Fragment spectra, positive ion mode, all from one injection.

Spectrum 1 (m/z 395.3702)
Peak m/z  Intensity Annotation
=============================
81.0720   19
91.0538   7         C7H7+
93.0683   6         C7H9+
95.0869   21        C7H11+
105.0713  26        C8H9+
107.0871  19
109.1016  17        C8H13+
117.0721  6
119.0847  13        C9H11+
121.1027  16
123.1176  10        C9H15+
131.0863  25        C10H11+
133.1015  48        C10H13+
135.1191  12
137.1330  9         C10H17+
143.0860  17        C11H11+
145.1013  100       C11H13+
146.1055  7
147.1169  44        C11H15+
149.1343  10
151.1498  8
157.1020  30        C12H13+
159.1172  94        C12H15+
160.1210  18
161.1333  16        C12H17+
173.1333  22        C13H17+
185.1328  9         C14H17+
199.1494  19        C15H19+
213.1634  16        C16H21+
227.1807  8         C17H23+
241.1971  8
255.2121  14        C19H27+
275.2816  6
289.2924  7
315.3069  7         C23H39+
395.3687  70        C29H47+ precursor
Assignment: Tentative composition C29H47+. Likely class: Steroids and steroid derivatives. This scan alone may not settle the call. Estimated probability 0.85. Eluted at 9.2 min.
Possible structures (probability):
- Ikshusterol, CCC(CCC(C)C1CCC2C3C(O)C=C4CC(O)CCC4(C)C3CCC12C)C(C)C as [M+H-2H2O]+ (15%)
- Stigmast-4-ene-3,6-diol, CCC(CCC(C)C1CCC2C3CC(O)C4=CC(O)CCC4(C)C3CCC12C)C(C)C as [M+H-2H2O]+ (4%)
- CCC(CCC(C)C1CCC2C3C=CC4=CC=CCC4(C)C3CCC12C)C(C)C as [M+H]+ (3%)
- not listed (78%)

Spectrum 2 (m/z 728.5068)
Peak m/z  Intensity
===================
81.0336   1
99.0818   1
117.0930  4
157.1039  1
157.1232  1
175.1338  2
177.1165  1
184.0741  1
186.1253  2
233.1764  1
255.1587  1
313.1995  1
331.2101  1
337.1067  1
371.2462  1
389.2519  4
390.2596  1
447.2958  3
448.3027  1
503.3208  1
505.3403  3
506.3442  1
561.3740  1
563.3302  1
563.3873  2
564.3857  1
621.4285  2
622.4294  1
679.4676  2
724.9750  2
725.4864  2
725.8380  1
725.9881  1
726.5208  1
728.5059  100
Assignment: Low-mass fragments fit 157.1232 C9H17O2+, 99.0818 C6H11O+. No confident formula. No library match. Eluted at 9.2 min.

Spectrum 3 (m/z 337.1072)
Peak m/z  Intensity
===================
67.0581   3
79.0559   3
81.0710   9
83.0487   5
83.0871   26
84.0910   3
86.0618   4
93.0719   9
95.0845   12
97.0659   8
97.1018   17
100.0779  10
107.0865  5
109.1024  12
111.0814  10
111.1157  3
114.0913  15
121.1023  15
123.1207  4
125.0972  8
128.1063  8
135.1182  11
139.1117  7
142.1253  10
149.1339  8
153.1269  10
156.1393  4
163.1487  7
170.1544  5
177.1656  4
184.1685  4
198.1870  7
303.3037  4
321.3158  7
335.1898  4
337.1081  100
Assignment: Low-mass fragments fit 163.1487 C12H19+, 156.1393 C9H18NO+, 135.1182 C10H15+, 125.0972 C8H13O+, 121.1023 C9H13+, 111.1157 C8H15+, 109.1024 C8H13+, 107.0865 C8H11+, 97.1018 C7H13+, 81.0710 C6H9+. No confident formula. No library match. Eluted at 9.2 min.

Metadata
Source: Homo sapiens
Instrument: maXis
Preparation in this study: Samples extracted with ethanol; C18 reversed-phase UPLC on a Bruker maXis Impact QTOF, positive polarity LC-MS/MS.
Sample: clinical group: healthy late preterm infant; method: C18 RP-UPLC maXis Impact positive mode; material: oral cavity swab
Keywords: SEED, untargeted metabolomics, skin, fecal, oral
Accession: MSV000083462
